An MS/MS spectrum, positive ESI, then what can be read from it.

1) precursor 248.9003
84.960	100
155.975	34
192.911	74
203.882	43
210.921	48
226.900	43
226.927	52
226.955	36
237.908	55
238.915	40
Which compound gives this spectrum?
Likely inorganic or metal-containing ion. Eluted at 11.0 min.

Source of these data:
Source: Homo sapiens
Mass spectrometer: Q Exactive
Study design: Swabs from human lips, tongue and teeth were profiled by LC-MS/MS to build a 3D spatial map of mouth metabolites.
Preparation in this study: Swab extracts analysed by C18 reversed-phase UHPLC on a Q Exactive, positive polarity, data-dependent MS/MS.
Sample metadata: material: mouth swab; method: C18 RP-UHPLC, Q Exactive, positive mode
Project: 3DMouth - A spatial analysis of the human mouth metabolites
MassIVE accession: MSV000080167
